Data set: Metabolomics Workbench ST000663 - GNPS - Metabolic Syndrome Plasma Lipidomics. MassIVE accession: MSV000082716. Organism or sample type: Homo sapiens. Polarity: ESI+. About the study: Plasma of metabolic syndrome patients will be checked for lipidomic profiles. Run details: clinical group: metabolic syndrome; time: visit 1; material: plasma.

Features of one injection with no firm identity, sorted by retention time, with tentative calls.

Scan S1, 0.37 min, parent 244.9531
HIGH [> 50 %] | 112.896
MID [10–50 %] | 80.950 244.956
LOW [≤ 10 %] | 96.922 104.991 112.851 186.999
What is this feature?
Reads as inorganic or metal-containing ion.

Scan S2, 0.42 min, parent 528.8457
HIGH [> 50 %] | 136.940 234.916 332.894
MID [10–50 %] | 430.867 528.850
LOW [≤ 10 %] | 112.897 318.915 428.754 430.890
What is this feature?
Reads as inorganic or metal-containing ion.

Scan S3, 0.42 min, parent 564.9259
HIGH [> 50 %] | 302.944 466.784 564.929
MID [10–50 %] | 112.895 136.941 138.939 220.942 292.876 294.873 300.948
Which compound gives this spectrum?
Reads as inorganic or metal-containing ion.

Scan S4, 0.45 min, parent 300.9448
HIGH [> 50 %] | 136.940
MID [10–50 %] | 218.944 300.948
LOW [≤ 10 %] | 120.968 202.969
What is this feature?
Reads as inorganic or metal-containing ion.

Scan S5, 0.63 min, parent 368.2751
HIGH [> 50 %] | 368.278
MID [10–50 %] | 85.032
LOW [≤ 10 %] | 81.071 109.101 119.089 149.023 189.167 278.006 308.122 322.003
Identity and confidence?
Fragments with one fitting formula: 109.101 C8H13+, 81.071 C6H9+.

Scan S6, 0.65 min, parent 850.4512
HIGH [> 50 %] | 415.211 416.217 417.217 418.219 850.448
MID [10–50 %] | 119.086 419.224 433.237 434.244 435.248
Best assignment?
Fragments with one fitting formula: 119.086 C9H11+.

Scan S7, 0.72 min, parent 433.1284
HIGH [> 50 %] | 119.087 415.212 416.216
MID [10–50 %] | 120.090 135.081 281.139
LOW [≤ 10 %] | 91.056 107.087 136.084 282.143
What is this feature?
Fragments with one fitting formula: 135.081 C9H11O+, 119.087 C9H11+, 107.087 C8H11+.

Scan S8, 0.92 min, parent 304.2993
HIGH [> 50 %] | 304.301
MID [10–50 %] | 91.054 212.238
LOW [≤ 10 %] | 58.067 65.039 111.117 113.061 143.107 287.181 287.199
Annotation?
Likely Benzododecinium, CCCCCCCCCCCC[N+](C)(C)Cc1ccccc1 or a close isomer (C21H38N, [M]+). Class: Benzene and substituted derivatives. A better scan would help confirm this.
Peak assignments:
  65.039 = C5H5+
  91.054 = C7H7+
  111.117 = C8H15+
  212.238 = C14H30N+ loss of C7H8
  304.301 = C21H38N+ (precursor)
Candidates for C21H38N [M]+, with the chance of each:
  0.89 Benzododecinium, CCCCCCCCCCCC[N+](C)(C)Cc1ccccc1
  0.11 none of these

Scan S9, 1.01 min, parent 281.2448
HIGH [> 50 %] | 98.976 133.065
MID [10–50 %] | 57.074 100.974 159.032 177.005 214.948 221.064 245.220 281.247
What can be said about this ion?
Best ion formula, uncertain: C18H33O2+. A better scan would help confirm this.

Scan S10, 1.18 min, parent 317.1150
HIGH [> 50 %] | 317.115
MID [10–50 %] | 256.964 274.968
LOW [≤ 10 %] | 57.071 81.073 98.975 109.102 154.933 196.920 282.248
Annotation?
Best ion formula, uncertain: C14H22O6P+. Possibly formed in the source.

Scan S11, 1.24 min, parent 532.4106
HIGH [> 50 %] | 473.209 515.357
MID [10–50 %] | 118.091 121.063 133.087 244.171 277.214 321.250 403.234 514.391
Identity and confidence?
Fragments with one fitting formula: 133.087 C6H13O3+.

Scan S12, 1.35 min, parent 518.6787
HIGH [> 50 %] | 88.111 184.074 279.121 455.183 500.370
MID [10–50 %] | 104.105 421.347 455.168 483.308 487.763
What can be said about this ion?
Fragments with one fitting formula: 88.111 C5H14N+.

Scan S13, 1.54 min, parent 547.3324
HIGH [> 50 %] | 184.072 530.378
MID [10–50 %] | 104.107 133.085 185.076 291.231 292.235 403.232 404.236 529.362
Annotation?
Fragments with one fitting formula: 104.107 C5H14NO+.

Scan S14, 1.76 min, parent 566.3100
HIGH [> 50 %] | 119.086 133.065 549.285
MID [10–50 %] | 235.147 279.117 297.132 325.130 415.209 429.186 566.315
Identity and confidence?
Neutral losses: NH3 to 549.285. Fragments with one fitting formula: 119.086 C9H11+. Candidate ion formulas, none certain: C31H45NNaO7+ 0.16; C34H42F2NO4+ 0.13.

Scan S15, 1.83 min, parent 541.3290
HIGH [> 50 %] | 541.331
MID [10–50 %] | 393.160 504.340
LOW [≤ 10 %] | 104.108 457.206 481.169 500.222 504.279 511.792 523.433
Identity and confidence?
Fragments with one fitting formula: 104.108 C5H14NO+.
